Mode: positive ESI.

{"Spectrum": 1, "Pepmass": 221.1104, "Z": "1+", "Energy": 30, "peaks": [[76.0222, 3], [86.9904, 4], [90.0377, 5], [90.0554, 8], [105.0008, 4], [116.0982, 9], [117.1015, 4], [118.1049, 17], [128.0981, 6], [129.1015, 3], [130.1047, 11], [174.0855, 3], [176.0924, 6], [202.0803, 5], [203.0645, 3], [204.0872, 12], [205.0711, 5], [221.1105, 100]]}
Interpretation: The ion is C12H17N2S+. A better scan would help confirm this. Retention time: 3.3 min.

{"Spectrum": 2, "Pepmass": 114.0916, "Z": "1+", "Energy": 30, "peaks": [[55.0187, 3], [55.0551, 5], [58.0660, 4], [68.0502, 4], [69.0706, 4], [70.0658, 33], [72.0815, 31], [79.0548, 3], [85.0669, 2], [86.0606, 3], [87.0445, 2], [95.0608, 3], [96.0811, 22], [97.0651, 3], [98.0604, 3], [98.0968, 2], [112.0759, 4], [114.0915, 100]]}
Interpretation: Likely formula C6H11NO ([M+H]+, ion C6H12NO+). Confidence 0.75. Retention time: 3.3 min.
Peak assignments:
55.0187 C3H3O+ (C3H9N lost)
55.0551 C4H7+ (C2H5NO lost)
58.0660 C3H8N+ (C3H4O lost)
68.0502 C4H6N+ (C2H6O lost)
69.0706 C5H9+ (CH3NO lost)
70.0658 C4H8N+ (C2H4O lost)
72.0815 C4H10N+ (C2H2O lost)
79.0548 C6H7+ (H2O + NH3 lost)
86.0606 C4H8NO+ (C2H4 lost)
96.0811 C6H10N+ (H2O lost)
97.0651 C6H9O+ (NH3 lost)
98.0604 C5H8NO+ (CH4 lost)
114.0915 precursor

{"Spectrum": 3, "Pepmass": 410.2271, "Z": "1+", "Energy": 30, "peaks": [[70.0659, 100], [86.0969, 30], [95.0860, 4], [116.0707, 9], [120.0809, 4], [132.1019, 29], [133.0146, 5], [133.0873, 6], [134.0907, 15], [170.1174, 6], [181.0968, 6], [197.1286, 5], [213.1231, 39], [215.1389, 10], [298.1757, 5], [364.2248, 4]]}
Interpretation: Likely formula C20H31N3O6 ([M+H]+, ion C20H32N3O6+). Confidence 0.79. Retention time: 3.2 min.
Peak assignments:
70.0659 C4H8N+
86.0969 C5H12N+
95.0860 C7H11+
116.0707 C5H10NO2+
120.0809 C8H10N+
132.1019 C6H14NO2+
170.1174 C9H16NO2+
181.0968 C9H13N2O2+
197.1286 C10H17N2O2+
213.1231 C10H17N2O3+
215.1389 C10H19N2O3+
298.1757 C14H24N3O4+
364.2248 C19H30N3O4+ (CH2O2 lost)

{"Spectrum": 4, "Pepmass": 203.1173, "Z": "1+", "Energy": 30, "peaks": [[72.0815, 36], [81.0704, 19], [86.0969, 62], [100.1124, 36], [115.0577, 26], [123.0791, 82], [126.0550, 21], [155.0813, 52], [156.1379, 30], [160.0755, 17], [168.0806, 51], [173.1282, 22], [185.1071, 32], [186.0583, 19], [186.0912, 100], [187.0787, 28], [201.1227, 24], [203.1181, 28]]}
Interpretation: Best ion formula, uncertain: C12H15N2O+. This spectrum alone may not be enough to confirm it. The spectrum may be mixed. Retention time: 3.2 min.

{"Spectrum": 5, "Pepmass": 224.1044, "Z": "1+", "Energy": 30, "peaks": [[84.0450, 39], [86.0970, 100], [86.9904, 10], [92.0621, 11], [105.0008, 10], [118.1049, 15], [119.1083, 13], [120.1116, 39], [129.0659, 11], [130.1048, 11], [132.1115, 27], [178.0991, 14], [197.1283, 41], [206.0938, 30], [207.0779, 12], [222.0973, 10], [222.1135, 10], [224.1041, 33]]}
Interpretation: Neutral losses: NH3 to 207.0779, H2O to 206.0938, CH2O2 to 178.0991, C5H8O4 to 92.0621. Fragments with one fitting formula: 129.0659 C5H9N2O2+, 86.0970 C5H12N+, 84.0450 C4H6NO+. Possible markers: 86.0970 (leucine or isoleucine immonium), 84.0450 (glutamate or glutamine fragment). Formula: undetermined. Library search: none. Retention time: 3.3 min.

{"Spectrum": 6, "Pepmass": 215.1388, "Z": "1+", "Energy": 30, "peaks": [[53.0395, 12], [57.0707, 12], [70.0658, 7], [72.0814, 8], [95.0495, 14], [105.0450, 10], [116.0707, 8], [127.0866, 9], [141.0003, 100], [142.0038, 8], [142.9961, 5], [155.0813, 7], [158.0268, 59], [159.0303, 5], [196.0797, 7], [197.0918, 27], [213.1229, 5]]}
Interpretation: Likely formula C10H18N2O3 ([M+H]+, ion C10H19N2O3+). Some main peaks are unassigned, so the spectrum may be mixed. The spectrum may be mixed. Retention time: 3.3 min.

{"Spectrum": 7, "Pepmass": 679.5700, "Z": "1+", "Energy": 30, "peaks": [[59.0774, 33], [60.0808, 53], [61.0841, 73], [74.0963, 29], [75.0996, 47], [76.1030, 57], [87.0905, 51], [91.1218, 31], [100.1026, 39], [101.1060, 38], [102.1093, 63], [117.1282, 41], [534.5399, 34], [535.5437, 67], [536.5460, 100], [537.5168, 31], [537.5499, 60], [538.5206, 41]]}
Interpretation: Fragments with one fitting formula: 74.0963 C4H12N+, 60.0808 C3H10N+. Formula: undetermined. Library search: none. Retention time: 3.3 min.

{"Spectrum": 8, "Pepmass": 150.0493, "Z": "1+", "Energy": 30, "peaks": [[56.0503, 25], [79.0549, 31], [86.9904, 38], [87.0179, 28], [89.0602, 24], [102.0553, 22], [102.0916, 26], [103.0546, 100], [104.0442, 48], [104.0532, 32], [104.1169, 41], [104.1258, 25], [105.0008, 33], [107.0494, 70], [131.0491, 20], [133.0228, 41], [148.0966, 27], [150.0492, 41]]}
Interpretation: Neutral losses: NH3 to 133.0228, CH2O2 to 104.0442. Fragments with one fitting formula: 103.0546 C8H7+, 79.0549 C6H7+. Formula: undetermined. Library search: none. Retention time: 3.2 min.

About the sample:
Organism: Mus musculus gut microbiota
Instrument: Thermo Q Exactive Orbitrap
Run details: material: culture medium of fecal microbiota; treatment: 13C-inulin; method: HILIC positive mode; time: 24 h; dose: 4 g/L; chromatography: HILIC; SeQuant ZIC-HILIC (150 x 2.1mm, 5um)
Data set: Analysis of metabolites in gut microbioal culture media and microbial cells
